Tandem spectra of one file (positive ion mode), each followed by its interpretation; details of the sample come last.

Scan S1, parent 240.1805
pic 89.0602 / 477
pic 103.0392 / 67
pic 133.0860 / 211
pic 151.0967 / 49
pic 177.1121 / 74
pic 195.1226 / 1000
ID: Likely 3,6,9,12-Tetraoxatetradecan-1-ol, CCOCCOCCOCCOCCO (C10H22O5, [M+NH4]+). Class: Organooxygen compounds. (p = 0.72). RT = 76 s.
Peak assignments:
195.1226 = C8H19O5+ (loss of C2H7N)
177.1121 = C8H17O4+ (loss of C2H9NO)
151.0967 = C6H15O4+ (*OCCOCCOCCO)
103.0392 = C4H7O3+
89.0602 = C4H9O2+
Chance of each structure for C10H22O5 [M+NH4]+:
3,6,9,12-Tetraoxatetradecan-1-ol, CCOCCOCCOCCOCCO (72%)
other (28%)

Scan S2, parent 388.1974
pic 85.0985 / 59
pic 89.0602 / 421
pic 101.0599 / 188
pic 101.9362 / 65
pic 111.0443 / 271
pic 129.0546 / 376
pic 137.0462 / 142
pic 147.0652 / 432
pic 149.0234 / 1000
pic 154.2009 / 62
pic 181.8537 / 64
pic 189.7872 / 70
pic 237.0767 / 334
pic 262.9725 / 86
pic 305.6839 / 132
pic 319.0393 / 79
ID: By mass alone: 129.0546 C6H9O3+, 111.0443 C6H7O2+, 101.0599 C5H9O2+, 89.0602 C4H9O2+. Often a marker: 89.0602 (polyethylene glycol unit); isomers are possible. No formula scored well. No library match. RT = 76 s

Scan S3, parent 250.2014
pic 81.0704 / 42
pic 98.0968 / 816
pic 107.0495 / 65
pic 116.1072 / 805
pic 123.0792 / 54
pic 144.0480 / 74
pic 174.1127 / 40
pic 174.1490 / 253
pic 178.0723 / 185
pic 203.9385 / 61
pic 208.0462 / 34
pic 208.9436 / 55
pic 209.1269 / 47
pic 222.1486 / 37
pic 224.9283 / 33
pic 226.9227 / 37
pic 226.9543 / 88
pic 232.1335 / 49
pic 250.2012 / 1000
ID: Ion formula probably C12H28NO4+. (p = 0.53). RT = 78 s.
Peak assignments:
250.2012 = C12H28NO4+ precursor
174.1490 = C9H20NO2+ (loss of C3H8O2)
116.1072 = C6H14NO+
107.0495 = C7H7O+
98.0968 = C6H12N+
81.0704 = C6H9+

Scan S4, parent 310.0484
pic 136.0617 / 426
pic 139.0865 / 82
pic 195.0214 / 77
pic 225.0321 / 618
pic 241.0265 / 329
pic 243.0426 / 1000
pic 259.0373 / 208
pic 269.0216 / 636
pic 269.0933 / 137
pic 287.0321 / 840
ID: No formula scored well. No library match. RT = 78 s

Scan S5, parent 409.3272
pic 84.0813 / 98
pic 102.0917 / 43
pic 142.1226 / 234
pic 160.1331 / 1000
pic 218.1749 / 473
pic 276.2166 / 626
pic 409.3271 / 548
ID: C20H45N2O6+; most likely C20H44N2O6 as [M+H]+. No structure assigned. A better scan would help confirm this. (p = 0.78). RT = 82 s.
Peak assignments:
409.3271 = C20H45N2O6+ precursor
276.2166 = C14H30NO4+
218.1749 = C11H24NO3+
160.1331 = C8H18NO2+
142.1226 = C8H16NO+
102.0917 = C5H12NO+
84.0813 = C5H10N+

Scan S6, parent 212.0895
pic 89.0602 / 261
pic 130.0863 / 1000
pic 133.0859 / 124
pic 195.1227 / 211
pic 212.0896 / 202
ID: C8H15NNaO4+; most likely C8H15NO4 as [M+Na]+. No structure assigned. Class: Carboxylic acids and derivatives. (p = 0.86). RT = 84 s.
Peak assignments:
212.0896 = C8H15NNaO4+ precursor
133.0859 = C6H13O3+ (loss of C2H2NNaO)
130.0863 = C6H12NO2+ (loss of C2H3NaO2)
89.0602 = C4H9O2+
Chance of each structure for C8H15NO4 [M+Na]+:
CC(=O)OCCN(CCO)C(C)=O (in silico) (20%)
2-(2-acetyloxyethylamino)ethyl acetate, CC(=O)OCCNCCOC(C)=O (4%)
other (76%)

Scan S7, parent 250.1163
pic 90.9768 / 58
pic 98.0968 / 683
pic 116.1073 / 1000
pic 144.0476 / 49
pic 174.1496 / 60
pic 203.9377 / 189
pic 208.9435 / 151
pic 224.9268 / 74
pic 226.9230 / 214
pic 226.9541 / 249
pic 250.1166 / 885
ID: C10H17N3NaO3+; most likely C10H17N3O3 as [M+Na]+. No structure assigned. Another ion of the same compound would help confirm this. (p = 0.89). RT = 91 s.
Peak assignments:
250.1166 = C10H17N3NaO3+ precursor
116.1073 = C6H14NO+
98.0968 = C6H12N+

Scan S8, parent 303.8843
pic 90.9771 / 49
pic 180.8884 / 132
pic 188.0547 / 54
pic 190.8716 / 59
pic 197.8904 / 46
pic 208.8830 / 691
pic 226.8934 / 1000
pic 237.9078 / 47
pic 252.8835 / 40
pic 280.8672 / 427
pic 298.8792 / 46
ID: Reads as inorganic or metal-containing ion. (p = 0.80). RT = 91 s

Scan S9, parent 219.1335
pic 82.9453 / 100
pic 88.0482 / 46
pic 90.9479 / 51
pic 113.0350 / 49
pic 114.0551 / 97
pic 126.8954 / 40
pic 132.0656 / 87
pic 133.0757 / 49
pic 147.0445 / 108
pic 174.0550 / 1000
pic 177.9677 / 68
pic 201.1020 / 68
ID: By mass alone: 132.0656 C5H10NO3+, 114.0551 C5H8NO2+. No formula scored well. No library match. RT = 96 s

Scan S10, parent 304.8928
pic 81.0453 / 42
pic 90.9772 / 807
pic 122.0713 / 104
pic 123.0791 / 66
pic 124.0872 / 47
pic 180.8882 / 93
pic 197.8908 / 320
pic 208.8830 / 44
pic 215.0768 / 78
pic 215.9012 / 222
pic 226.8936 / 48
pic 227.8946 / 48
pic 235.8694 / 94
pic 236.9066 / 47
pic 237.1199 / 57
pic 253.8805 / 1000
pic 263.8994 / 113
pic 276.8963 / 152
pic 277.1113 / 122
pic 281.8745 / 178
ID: Reads as inorganic or metal-containing ion. (p = 0.80). RT = 96 s

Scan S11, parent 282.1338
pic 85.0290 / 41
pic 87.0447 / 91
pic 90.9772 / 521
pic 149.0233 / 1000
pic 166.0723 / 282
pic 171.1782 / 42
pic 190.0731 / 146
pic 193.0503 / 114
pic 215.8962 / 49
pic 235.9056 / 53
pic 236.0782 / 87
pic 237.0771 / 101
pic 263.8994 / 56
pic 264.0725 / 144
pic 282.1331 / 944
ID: Losses from the precursor: C2H7N to 237.0771. By mass alone: 166.0723 C6H8N5O+, 87.0447 C4H7O2+. No formula scored well. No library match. RT = 105 s

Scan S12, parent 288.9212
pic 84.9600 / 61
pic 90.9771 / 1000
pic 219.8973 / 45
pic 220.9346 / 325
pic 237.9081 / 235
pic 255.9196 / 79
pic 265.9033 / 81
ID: Reads as inorganic or metal-containing ion. (p = 0.80). RT = 106 s

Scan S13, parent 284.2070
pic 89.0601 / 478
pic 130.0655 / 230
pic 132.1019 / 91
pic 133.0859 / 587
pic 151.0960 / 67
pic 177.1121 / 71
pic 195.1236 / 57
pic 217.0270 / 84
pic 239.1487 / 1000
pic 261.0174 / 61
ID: [M+NH4]+ of C12H26O6; best candidate, uncertain: 3,6,9,12,15-Pentaoxaheptadecan-1-ol, CCOCCOCCOCCOCCOCCO. (p = 0.52). RT = 107 s.
Peak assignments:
239.1487 = C10H23O6+ (loss of C2H7N)
195.1236 = C8H19O5+ (loss of C4H11NO)
151.0960 = C6H15O4+
133.0859 = C6H13O3+
89.0601 = C4H9O2+
Chance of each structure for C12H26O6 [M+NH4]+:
3,6,9,12,15-Pentaoxaheptadecan-1-ol, CCOCCOCCOCCOCCOCCO (52%)
other (48%)

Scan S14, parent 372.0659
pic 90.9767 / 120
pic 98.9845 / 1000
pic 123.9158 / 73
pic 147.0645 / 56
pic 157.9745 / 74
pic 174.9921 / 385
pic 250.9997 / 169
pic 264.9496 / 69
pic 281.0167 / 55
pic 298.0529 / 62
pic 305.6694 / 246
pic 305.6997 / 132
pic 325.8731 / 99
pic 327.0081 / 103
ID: Losses from the precursor: C2H7N to 327.0081. Ranked ion formulas (unconfirmed): C9H20NNaO11P+ 0.23. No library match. RT = 111 s

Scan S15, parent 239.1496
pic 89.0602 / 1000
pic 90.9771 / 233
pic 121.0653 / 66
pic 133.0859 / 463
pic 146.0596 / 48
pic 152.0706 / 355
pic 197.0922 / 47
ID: Ion formula probably C10H23O6+. May be an in-source fragment. (p = 0.76). RT = 116 s.
Peak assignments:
133.0859 = C6H13O3+
121.0653 = C8H9O+
89.0602 = C4H9O2+

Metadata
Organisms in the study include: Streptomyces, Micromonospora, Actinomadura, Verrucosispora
MS platform: Q Exactive
Run details: extract: ethyl acetate; method: Q Exactive, C18, positive mode; material: bacterial culture crude extract; medium: medium A1; strain: PTE-017; time: 7 days
Title: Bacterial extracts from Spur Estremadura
